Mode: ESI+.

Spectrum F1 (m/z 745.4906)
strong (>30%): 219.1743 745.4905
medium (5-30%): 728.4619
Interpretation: [M+NH4]+ of C44H61N3O6; best candidate, uncertain: CC(C)(C)c1cc(Cn2c(=O)n(Cc3cc(C(C)(C)C)c(O)c(C(C)(C)C)c3)c(=O)n(Cc3cc(C(C)(C)C)c(O)c(C(C)(C)C)c3)c2=O)ccc1O. Retention 4.3 min.
Ranked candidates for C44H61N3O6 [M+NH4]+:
- 67% CC(C)(C)c1cc(Cn2c(=O)n(Cc3cc(C(C)(C)C)c(O)c(C(C)(C)C)c3)c(=O)n(Cc3cc(C(C)(C)C)c(O)c(C(C)(C)C)c3)c2=O)ccc1O
- 33% none of these

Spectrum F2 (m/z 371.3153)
strong (>30%): 129.0544 147.0649 241.1787 326.3387
medium (5-30%): 55.0570 57.0709 59.0635 71.0856 101.0589 111.0438 142.0895 259.1875
Interpretation: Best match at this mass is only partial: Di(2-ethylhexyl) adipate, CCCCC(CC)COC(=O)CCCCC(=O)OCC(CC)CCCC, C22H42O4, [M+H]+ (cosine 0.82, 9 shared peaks). Ranked ion formulas (unconfirmed): C22H43O4+, score 0.80. Top candidate: [M+H]+ of C22H42O4. Under C22H43O4+: main product ions: 241.1787 C14H25O3+, 147.0649 C6H11O4+, 129.0544 C6H9O3+, 111.0438 C6H7O2+, 101.0589 C5H9O2+, 71.0856 C5H11+. Retention 4.2 min.

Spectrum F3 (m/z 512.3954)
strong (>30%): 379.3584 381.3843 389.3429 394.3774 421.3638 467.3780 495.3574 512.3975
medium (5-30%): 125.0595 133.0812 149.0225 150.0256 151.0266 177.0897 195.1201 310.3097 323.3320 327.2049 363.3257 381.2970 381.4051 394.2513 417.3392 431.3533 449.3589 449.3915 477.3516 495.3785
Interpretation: The ion is C29H54NO6+. This scan alone may not settle the call. Retention 3.9 min.

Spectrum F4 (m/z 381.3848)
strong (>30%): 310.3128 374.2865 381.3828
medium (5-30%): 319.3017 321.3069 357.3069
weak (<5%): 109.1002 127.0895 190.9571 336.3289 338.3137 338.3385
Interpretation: The ion is C24H49N2O+. This scan alone may not settle the call. Retention 3.9 min.

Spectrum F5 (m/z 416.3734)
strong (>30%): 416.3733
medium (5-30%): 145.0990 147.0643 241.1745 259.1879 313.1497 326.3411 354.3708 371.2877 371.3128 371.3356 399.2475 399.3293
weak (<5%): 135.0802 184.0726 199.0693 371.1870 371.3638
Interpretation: Ion formula probably C24H50NO4+. This scan alone may not settle the call. Retention 4.3 min.

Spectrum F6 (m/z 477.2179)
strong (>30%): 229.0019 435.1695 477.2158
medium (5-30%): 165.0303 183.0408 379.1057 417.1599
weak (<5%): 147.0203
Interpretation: Peaks explained: 435.1695 C19H33O7P2+, 379.1057 C15H25O7P2+, 229.0019 C5H11O6P2+, 165.0303 C5H10O4P+. Ion formula probably C22H39O7P2+. Likely class: Benzene and substituted derivatives. Retention 4.0 min.

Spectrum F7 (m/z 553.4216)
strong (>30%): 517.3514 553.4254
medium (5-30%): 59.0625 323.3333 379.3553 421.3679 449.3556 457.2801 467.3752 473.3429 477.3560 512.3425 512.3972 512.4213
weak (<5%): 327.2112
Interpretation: Ion formula probably C31H57N2O6+. Another ion of the same compound would help confirm this. Some main peaks are unassigned, so the spectrum may be mixed. Retention 3.9 min.

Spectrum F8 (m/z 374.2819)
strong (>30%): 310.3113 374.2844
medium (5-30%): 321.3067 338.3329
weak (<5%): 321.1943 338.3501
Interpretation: Ranked ion formulas (unconfirmed): C20H41NO3P+, score 0.12. Retention 3.9 min.

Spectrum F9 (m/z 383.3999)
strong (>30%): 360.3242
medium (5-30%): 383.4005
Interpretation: The ion is C24H51N2O+. This scan alone may not settle the call. Some main peaks are unassigned, so the spectrum may be mixed. Retention 4.5 min.

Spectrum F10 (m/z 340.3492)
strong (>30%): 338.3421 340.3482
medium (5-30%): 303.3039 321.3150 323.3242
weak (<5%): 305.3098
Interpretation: Ion formula probably C22H44NO+. The selected precursor is its M+2 isotope peak. Retention 4.5 min.

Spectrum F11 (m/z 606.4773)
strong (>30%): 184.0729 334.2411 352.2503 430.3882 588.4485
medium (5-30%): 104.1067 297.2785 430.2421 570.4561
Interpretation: Neutral losses: 2 H2O to 570.4561. Fragments with one fitting formula: 104.1067 C5H14NO+. Retention 4.4 min.

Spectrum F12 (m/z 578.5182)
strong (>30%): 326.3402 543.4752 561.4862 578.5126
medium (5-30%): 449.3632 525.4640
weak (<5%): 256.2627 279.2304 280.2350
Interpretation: Ion formula probably C36H68NO4+. Retention 4.2 min.

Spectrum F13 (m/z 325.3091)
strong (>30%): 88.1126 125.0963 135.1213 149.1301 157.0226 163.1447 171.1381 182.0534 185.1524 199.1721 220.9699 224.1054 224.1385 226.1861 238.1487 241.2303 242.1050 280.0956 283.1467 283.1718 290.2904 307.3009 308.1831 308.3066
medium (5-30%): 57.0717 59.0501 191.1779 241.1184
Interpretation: Fragments with one fitting formula: 125.0963 C8H13O+, 88.1126 C5H14N+, 59.0501 C3H7O+. Retention 4.1 min.

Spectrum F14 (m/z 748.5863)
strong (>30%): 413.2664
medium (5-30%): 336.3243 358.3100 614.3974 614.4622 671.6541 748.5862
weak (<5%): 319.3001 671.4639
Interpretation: Ranked ion formulas (unconfirmed): C41H83NO8P+, score 0.84. Top candidate: [M+H]+ of C41H82NO8P. Under C41H83NO8P+: peaks explained: 413.2664 C19H42O7P+, 358.3100 C24H40NO+, 336.3243 C22H42NO+, 319.3001 C22H39O+. Retention 3.9 min.

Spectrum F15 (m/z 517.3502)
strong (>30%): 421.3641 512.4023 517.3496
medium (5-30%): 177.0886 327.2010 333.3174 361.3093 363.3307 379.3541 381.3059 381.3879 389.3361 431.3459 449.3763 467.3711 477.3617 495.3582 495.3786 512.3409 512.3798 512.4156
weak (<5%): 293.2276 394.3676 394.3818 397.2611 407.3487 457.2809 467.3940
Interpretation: Ion formula probably C29H50NaO6+. Another ion of the same compound would help confirm this. Retention 3.9 min.

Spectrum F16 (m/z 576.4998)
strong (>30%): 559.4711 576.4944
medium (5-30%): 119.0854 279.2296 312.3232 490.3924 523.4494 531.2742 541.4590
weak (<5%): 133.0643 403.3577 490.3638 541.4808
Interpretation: Assigned ions: 559.4711 C36H63O4+, 541.4590 C36H61O3+. Ion formula probably C36H66NO4+. Retention 3.8 min.

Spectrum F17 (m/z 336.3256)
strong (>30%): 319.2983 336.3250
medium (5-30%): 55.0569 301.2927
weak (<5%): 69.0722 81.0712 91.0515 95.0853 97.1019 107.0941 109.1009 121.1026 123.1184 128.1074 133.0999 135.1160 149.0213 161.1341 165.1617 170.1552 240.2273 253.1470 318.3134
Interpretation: Fragment formulas: 319.2983 C22H39O+, 135.1160 C10H15+, 109.1009 C8H13+, 95.0853 C7H11+. Ion formula probably C22H42NO+. Retention 4.3 min.

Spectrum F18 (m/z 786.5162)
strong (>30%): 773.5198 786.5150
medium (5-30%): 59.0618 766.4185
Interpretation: Ion formula probably C46H68N5O6+. Another ion of the same compound would help confirm this. Retention 4.3 min.

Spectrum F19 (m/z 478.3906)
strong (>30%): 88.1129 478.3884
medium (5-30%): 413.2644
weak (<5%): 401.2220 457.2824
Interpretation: Ion formula probably C29H52NO4+. This scan alone may not settle the call. Retention 3.8 min.

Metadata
Species: Mus musculus
Study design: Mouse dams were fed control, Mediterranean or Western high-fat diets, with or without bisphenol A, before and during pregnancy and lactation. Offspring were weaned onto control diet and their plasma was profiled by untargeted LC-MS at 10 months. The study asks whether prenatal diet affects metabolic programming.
Sample metadata: material: plasma; treatment: maternal control diet plus BPA; time: 10 months
Dataset: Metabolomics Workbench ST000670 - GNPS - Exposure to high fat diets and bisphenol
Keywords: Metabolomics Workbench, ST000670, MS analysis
